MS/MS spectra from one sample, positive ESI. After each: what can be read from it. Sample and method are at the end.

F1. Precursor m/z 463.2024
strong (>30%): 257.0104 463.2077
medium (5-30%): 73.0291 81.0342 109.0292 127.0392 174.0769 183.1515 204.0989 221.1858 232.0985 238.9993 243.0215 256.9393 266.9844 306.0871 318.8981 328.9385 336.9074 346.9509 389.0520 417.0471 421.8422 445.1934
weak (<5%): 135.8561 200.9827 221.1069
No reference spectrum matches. No confident formula. Precursor loses H2O to 445.1934. Small ions: 127.0392 C6H7O3+, 109.0292 C6H5O2+, 81.0342 C5H5O+. Retention 129 s.

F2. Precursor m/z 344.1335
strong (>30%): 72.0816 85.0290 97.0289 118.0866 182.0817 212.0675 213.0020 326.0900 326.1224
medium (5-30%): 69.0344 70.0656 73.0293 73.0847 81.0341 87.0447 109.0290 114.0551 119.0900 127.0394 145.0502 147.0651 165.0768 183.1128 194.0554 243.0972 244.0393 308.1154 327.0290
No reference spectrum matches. No confident formula. Precursor loses C6H10O5 to 182.0817. Small ions: 118.0866 C5H12NO2+, 97.0289 C5H5O2+, 72.0816 C4H10N+. Retention 129 s.

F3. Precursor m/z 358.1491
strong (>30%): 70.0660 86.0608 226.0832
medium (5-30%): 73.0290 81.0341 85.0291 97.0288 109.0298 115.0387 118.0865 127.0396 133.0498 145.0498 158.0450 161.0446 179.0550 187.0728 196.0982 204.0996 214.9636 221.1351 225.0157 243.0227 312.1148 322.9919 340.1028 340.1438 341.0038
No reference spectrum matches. No confident formula. Small ions: 97.0288 C5H5O2+, 86.0608 C4H8NO+, 85.0291 C4H5O2+. Retention 128 s.

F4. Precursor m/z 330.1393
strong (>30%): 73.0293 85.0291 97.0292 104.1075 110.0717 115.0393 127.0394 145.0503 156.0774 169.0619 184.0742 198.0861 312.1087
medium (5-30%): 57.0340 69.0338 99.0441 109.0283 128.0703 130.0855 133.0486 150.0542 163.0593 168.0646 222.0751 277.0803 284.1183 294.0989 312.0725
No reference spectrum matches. No confident formula. Small ions: 127.0394 C6H7O3+, 104.1075 C5H14NO+, 97.0292 C5H5O2+. Retention 128 s.

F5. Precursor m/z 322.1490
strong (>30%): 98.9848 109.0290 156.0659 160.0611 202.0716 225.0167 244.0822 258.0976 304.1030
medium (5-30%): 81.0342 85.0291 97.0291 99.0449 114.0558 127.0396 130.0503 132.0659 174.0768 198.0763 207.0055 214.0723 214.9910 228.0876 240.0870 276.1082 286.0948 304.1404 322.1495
Likely formula C13H23NO8 ([M+H]+, ion C13H24NO8+). (p = 0.83). Retention 130 s.

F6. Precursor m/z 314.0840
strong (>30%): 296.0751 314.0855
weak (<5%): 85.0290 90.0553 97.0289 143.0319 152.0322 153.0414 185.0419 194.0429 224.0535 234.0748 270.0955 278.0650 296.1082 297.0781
Fragment formulas: 296.0751 C11H15NNaO7+, 224.0535 C8H11NNaO5+, 194.0429 C7H9NNaO4+, 152.0322 C5H7NNaO3+. Tentatively N-Fructosyl pyroglutamate, O=C(O)C1CCC(=O)N1CC1(O)OC(CO)C(O)C1O or a related isomer (C11H17NO8, [M+Na]+). (p = 0.54). Retention 130 s.
Structure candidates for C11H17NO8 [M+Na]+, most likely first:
- N-Fructosyl pyroglutamate, O=C(O)C1CCC(=O)N1CC1(O)OC(CO)C(O)C1O (0.18)
- O=C(O)C1CCC(=O)N1CC1(O)OCC(O)C(O)C1O (0.09)
- not listed (0.73)

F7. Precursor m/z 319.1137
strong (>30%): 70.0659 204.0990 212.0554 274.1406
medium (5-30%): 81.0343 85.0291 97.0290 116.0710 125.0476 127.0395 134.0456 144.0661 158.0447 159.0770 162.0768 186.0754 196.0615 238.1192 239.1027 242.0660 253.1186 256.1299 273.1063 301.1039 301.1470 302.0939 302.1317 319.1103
Best ion formula, uncertain: C12H19N2O8+. This ion alone may not settle the call. (p = 0.59). Retention 128 s.

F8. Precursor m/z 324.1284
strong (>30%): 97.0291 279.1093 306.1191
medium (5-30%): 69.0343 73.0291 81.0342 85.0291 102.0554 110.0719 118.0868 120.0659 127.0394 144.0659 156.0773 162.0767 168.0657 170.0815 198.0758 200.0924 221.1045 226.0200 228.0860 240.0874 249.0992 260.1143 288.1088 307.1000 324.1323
Likely formula C12H21NO9 ([M+H]+, ion C12H22NO9+). (p = 0.85). Retention 129 s.

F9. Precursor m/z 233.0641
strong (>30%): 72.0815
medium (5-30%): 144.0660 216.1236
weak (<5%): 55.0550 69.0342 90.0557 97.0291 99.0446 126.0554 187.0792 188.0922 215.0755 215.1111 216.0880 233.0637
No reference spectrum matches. No confident formula. Retention 128 s.

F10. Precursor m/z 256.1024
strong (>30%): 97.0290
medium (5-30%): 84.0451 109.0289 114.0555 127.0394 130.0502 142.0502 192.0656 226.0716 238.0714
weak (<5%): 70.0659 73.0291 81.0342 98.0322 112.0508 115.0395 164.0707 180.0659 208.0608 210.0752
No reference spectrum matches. Tentative formulas, best first: C8H18NO8+, score 0.71. Assuming C8H18NO8+: assigned ions: 127.0394 C6H7O3+, 109.0289 C6H5O2+, 97.0290 C5H5O2+. Retention 128 s.

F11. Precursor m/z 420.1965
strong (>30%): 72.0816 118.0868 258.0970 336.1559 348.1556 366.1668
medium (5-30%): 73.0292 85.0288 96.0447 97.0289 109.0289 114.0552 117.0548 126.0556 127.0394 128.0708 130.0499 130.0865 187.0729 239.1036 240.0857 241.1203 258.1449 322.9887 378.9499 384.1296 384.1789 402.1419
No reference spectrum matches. No confident formula. Precursor loses 3 H2O to 366.1668, C6H10O5 to 258.1449. Small ions: 118.0868 C5H12NO2+, 97.0289 C5H5O2+, 72.0816 C4H10N+. Retention 129 s.

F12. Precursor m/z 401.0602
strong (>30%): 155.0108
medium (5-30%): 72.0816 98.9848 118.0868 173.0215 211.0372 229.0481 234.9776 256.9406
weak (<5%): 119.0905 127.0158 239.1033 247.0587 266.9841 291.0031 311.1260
[M+H]+ of C9H22O13P2; best candidate, uncertain: bis(glycerophospho)glycerol, O=P(O)(OCC(O)CO)OCC(O)COP(=O)(O)OCC(O)CO. Class: Organic phosphoric acids and derivatives. (p = 0.58). Retention 130 s.
Structure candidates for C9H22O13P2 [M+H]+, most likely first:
- bis(glycerophospho)glycerol, O=P(O)(OCC(O)CO)OCC(O)COP(=O)(O)OCC(O)CO (0.58)
- O=P(O)(OCC(O)CO)OP(=O)(OCC(O)CO)OCC(O)CO (0.08)
- not listed (0.34)

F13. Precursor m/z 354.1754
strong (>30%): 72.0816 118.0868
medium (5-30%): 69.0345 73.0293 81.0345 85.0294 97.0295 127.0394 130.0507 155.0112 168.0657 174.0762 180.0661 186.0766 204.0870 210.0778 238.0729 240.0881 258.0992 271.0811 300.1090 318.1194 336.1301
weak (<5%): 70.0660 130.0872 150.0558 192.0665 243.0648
Best ion formula, uncertain: C14H28NO9+. (p = 0.53). Retention 130 s.

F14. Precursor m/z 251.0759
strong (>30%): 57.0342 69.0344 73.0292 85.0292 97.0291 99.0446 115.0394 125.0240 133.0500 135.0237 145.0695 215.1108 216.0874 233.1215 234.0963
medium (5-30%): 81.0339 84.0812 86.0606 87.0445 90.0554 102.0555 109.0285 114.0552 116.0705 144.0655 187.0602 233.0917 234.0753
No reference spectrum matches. No confident formula. Precursor loses CH2O2 + H2O to 187.0602. Small ions: 133.0500 C5H9O4+, 115.0394 C5H7O3+, 73.0292 C3H5O2+. Retention 129 s.

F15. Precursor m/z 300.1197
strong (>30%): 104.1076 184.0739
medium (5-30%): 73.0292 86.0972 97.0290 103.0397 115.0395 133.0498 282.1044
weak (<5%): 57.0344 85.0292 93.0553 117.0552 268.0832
Main product ions: 184.0739 C5H15NO4P+, 104.1076 C5H14NO+, 97.0290 C5H5O2+, 86.0972 C5H12N+. Likely the lipid LPC 2:0 (C10H22NO7P, [M+H]+). (p = 0.78). Retention 129 s.

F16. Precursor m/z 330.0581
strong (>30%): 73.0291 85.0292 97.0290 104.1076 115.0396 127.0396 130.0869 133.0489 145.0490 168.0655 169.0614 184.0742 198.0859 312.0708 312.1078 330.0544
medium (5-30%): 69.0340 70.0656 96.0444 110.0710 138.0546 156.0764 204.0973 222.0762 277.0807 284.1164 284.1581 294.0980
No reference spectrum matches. No confident formula. Small ions: 127.0396 C6H7O3+, 104.1076 C5H14NO+, 97.0290 C5H5O2+. Retention 130 s.

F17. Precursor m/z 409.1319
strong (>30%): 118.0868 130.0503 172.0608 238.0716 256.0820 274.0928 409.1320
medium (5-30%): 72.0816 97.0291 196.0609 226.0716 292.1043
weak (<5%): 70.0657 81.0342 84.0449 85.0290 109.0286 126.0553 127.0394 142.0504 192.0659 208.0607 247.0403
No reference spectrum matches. No confident formula. Small ions: 130.0503 C5H8NO3+, 118.0868 C5H12NO2+, 72.0816 C4H10N+. Retention 129 s.

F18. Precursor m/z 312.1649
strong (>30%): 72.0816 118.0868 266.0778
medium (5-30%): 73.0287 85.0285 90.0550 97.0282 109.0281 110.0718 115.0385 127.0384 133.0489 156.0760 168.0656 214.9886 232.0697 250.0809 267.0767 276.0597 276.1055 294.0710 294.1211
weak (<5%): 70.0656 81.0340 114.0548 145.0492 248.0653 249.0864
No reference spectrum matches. No confident formula. Small ions: 118.0868 C5H12NO2+, 110.0718 C5H8N3+, 72.0816 C4H10N+. Retention 130 s.

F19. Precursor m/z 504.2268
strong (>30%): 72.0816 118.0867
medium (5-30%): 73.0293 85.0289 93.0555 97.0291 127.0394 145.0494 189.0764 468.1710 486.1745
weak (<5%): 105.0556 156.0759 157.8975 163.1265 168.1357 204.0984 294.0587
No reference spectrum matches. No confident formula. Small ions: 118.0867 C5H12NO2+, 85.0289 C4H5O2+, 72.0816 C4H10N+. Retention 130 s.

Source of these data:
Source given for the study: cereal vinegar sediment (food)
Acquired on: Q Exactive HF-X
Run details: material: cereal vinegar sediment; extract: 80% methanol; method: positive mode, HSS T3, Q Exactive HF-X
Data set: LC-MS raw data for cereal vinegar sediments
